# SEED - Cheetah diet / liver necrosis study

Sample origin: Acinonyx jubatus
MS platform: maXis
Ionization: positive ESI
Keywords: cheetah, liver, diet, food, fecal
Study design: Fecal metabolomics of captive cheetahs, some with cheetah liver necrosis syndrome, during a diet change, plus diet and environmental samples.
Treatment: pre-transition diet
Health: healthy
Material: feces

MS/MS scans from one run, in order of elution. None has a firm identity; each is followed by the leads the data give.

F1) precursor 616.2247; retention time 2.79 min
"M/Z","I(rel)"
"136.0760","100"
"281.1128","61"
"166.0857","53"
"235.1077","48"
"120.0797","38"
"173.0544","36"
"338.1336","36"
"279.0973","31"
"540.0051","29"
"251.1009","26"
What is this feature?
Ion formula probably C28H34N5O11+.
Possible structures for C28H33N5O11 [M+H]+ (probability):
- NC(Cc1ccc(O)cc1)C(=O)NC(CC(=O)O)C(=O)NCC(=O)NC(CC(=O)O)C(=O)NC(Cc1ccccc1)C(=O)O (in silico) (9%)
- NC(Cc1ccccc1)C(=O)NC(Cc1ccc(O)cc1)C(=O)NC(CC(=O)O)C(=O)NCC(=O)NC(CC(=O)O)C(=O)O (in silico) (3%)
- not listed (88%)
Assigned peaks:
- 338.1336 C15H20N3O6+
- 281.1128 C13H17N2O5+
- 279.0973 C13H15N2O5+
- 251.1009 C12H15N2O4+
- 235.1077 C12H15N2O3+
- 173.0544 C6H9N2O4+
- 166.0857 C9H12NO2+
- 136.0760 C8H10NO+
- 120.0797 C8H10N+

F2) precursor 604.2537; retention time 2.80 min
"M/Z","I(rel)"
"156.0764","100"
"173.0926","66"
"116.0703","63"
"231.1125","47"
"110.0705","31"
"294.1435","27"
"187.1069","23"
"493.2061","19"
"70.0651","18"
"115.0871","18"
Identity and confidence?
By mass alone: 156.0764 C6H10N3O2+, 116.0703 C5H10NO2+, 110.0705 C5H8N3+, 70.0651 C4H8N+. Possible markers: 110.0705 (histidine immonium), 70.0651 (proline immonium). No formula scored well. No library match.

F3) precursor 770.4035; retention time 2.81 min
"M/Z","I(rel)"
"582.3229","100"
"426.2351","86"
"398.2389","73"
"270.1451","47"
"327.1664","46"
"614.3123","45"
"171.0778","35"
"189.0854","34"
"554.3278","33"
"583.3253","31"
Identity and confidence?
No formula scored well. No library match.

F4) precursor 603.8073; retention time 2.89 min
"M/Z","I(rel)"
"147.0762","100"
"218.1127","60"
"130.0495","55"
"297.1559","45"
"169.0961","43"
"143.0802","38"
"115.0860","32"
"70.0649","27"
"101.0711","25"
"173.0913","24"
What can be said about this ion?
By mass alone: 173.0913 C7H13N2O3+, 147.0762 C5H11N2O3+, 130.0495 C5H8NO3+, 115.0860 C5H11N2O+, 101.0711 C4H9N2O+, 70.0649 C4H8N+. Possible markers: 70.0649 (proline immonium). No formula scored well. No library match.

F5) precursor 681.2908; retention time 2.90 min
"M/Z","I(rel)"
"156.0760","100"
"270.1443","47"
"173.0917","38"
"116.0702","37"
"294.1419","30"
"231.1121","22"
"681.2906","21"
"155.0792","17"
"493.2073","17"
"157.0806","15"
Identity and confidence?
By mass alone: 173.0917 C7H13N2O3+, 156.0760 C6H10N3O2+, 116.0702 C5H10NO2+. No formula scored well. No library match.

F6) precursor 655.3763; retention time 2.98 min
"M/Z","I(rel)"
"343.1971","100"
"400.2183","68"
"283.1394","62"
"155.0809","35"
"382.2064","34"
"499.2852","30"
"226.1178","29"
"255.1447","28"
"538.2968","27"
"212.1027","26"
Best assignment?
Ion formula probably C29H51N8O9+.
Assigned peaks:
- 499.2852 C22H39N6O7+ loss of C7H12N2O2
- 400.2183 C17H30N5O6+
- 255.1447 C11H19N4O3+
- 226.1178 C10H16N3O3+
- 212.1027 C9H14N3O3+
- 155.0809 C7H11N2O2+

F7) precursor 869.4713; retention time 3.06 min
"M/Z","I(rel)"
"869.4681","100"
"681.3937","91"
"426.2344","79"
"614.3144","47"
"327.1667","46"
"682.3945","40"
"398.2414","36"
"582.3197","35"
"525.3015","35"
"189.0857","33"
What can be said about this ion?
No formula scored well. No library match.

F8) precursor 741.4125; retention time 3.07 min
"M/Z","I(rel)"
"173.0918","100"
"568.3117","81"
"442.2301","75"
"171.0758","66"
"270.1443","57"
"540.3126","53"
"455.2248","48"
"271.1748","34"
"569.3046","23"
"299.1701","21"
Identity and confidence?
By mass alone: 173.0918 C7H13N2O3+, 171.0758 C7H11N2O3+. No formula scored well. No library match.

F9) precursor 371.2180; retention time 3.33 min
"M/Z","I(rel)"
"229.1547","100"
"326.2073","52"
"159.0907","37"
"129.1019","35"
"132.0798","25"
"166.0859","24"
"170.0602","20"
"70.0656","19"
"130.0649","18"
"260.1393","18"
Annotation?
By mass alone: 159.0907 C10H11N2+, 132.0798 C9H10N+, 130.0649 C9H8N+, 129.1019 C6H13N2O+, 70.0656 C4H8N+. Possible markers: 159.0907 (tryptophan immonium), 130.0649 (indole methylene), 70.0656 (proline immonium). Formula candidates: C18H31N2O6+ (score 0.26, explains 78%). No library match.

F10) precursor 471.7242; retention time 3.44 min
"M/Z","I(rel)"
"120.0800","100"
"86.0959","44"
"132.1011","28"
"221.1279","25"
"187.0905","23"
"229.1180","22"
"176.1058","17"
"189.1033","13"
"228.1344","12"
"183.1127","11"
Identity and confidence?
By mass alone: 120.0800 C8H10N+, 86.0959 C5H12N+. Possible markers: 120.0800 (phenylalanine immonium), 86.0959 (leucine or isoleucine immonium). No formula scored well. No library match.

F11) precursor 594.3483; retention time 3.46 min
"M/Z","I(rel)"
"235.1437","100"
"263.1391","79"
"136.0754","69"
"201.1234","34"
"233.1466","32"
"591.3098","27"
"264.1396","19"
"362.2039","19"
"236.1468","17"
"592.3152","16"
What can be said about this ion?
C29H48N5O8+; most likely C29H47N5O8 as [M+H]+. No structure assigned.
Assigned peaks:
- 263.1391 C14H19N2O3+
- 235.1437 C13H19N2O2+
- 201.1234 C9H17N2O3+
- 136.0754 C8H10NO+

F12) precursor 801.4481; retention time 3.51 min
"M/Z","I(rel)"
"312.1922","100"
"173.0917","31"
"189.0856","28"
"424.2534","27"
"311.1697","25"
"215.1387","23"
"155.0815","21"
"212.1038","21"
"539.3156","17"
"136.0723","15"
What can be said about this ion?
By mass alone: 173.0917 C7H13N2O3+. No formula scored well. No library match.

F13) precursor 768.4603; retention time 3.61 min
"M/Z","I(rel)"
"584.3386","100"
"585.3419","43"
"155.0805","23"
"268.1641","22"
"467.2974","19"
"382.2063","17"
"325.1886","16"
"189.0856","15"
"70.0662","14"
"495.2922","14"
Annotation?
No formula scored well. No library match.

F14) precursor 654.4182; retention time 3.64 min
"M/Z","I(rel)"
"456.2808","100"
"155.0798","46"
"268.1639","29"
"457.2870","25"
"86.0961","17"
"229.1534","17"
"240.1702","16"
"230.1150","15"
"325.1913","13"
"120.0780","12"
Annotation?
By mass alone: 86.0961 C5H12N+. Possible markers: 86.0961 (leucine or isoleucine immonium). No formula scored well. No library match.

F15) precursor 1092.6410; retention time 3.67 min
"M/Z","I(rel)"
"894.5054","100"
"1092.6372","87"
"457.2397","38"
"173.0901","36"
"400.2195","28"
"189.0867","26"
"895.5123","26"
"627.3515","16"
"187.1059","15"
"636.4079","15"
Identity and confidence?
No formula scored well. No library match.

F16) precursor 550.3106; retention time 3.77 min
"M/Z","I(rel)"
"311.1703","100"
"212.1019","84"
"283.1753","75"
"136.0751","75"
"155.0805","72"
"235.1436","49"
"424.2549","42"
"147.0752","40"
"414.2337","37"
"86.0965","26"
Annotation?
By mass alone: 147.0752 C5H11N2O3+, 86.0965 C5H12N+. Possible markers: 86.0965 (leucine or isoleucine immonium). No formula scored well. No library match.
